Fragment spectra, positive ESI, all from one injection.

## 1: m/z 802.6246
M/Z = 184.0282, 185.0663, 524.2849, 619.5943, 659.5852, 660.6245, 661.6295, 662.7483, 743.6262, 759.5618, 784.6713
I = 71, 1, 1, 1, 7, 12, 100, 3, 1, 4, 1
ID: Tentative composition C45H89NO8P+. RT = 3703 s

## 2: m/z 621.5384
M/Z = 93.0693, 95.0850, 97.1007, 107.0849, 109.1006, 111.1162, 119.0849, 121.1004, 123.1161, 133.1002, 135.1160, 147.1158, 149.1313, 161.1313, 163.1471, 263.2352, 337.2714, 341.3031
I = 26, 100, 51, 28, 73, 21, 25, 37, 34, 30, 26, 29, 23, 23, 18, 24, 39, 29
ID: Tentative composition C39H73O5+. RT = 3685 s

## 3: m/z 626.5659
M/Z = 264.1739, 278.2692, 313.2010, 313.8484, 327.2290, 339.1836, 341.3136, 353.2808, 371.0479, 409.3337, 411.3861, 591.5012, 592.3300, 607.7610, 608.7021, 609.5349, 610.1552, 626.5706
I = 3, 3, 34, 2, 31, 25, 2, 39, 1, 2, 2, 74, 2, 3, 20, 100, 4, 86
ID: Composition C38H76NO5+; not identified further. A better scan would help confirm this. RT = 3709 s

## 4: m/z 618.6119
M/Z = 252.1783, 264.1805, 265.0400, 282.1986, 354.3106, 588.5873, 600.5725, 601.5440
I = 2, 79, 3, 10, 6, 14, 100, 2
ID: Composition C41H80NO2+; not identified further. A better scan would help confirm this. Some main peaks are unassigned, so the spectrum may be mixed. RT = 3715 s

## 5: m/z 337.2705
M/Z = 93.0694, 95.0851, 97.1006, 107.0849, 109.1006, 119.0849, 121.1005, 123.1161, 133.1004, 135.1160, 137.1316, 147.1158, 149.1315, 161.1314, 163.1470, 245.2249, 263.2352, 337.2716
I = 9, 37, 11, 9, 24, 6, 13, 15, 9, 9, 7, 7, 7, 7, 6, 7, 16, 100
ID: Likely the lipid MG 18:2 (C21H38O4, [M+H-H2O]+). RT = 3679 s

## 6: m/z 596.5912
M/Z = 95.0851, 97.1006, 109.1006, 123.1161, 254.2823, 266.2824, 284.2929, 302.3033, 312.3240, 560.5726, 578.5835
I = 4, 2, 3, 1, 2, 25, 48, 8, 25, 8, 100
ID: Losses from the precursor: H2O to 578.5835. Likely the lipid Cer 38:0;O2 (C38H77NO3, [M+H]+). RT = 3709 s

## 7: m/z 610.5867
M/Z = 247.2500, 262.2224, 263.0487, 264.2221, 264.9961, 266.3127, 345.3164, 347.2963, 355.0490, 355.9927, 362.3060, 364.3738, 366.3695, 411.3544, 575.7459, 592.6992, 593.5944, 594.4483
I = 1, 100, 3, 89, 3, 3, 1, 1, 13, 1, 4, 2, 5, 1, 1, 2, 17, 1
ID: Composition C42H76NO+; not identified further. Another ion of the same compound would help confirm this. Some main peaks are unassigned, so the spectrum may be mixed. RT = 3688 s

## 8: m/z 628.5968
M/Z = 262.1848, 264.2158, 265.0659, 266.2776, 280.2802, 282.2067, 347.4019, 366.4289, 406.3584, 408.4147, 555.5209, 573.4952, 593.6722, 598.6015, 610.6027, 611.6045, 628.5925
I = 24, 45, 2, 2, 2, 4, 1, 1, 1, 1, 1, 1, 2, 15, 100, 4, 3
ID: Composition C42H78NO2+; not identified further. A better scan would help confirm this. Some main peaks are unassigned, so the spectrum may be mixed. RT = 3684 s

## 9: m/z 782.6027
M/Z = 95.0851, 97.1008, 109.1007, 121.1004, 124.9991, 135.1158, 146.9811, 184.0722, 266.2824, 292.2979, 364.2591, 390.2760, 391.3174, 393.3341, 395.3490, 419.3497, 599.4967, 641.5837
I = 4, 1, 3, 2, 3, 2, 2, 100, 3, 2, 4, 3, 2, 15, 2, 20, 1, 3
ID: Tentative composition C45H85NO7P+. A better scan would help confirm this. RT = 3679 s

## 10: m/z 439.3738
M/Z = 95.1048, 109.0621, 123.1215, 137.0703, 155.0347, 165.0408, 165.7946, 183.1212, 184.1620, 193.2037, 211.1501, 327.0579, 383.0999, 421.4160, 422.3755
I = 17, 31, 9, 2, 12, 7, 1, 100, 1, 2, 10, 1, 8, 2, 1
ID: Tentative composition C27H51O4+. A better scan would help confirm this. Some main peaks are unassigned, so the spectrum may be mixed. RT = 3698 s

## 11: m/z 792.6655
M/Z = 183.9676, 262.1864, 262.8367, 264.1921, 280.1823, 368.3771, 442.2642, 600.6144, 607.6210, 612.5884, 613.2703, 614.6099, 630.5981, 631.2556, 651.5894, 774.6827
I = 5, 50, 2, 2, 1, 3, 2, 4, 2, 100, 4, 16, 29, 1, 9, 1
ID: A weak lead: HexCer 42:2;O2, C48H91NO8, [M+H-H2O]+. A better scan would help confirm this. RT = 3683 s

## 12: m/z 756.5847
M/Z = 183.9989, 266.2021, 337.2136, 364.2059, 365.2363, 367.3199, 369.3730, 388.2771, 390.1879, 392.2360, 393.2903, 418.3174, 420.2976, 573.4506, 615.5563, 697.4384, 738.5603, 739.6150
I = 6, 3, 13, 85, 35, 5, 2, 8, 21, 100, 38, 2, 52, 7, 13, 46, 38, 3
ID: Composition C43H83NO7P+; not identified further. A better scan would help confirm this. RT = 3685 s

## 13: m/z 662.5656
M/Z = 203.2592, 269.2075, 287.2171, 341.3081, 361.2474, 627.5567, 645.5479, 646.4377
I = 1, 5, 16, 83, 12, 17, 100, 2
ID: Tentative composition C41H76NO5+. RT = 3676 s

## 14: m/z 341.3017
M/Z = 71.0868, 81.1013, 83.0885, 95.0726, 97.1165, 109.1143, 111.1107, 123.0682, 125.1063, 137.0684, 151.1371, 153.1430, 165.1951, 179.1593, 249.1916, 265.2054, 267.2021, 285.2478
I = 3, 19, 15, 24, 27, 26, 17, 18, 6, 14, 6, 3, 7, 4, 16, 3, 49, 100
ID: Tentative composition C21H41O3+. A better scan would help confirm this. Some main peaks are unassigned, so the spectrum may be mixed. RT = 3687 s

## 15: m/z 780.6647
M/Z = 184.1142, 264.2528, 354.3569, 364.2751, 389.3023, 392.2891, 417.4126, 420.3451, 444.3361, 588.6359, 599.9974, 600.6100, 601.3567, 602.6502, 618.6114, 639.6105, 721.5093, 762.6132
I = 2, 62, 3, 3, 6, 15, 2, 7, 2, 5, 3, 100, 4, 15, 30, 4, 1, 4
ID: Tentative composition C47H90NO7+. RT = 3712 s

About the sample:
Organism or sample type: Mus musculus
Study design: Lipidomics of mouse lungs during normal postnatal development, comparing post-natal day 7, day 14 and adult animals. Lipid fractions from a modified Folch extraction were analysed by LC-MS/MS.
Sample metadata: material: lung; method: LC-MS/MS lipidomics, HSS T3 column, Velos Orbitrap, positive mode; strain: C57BL/6J
Title: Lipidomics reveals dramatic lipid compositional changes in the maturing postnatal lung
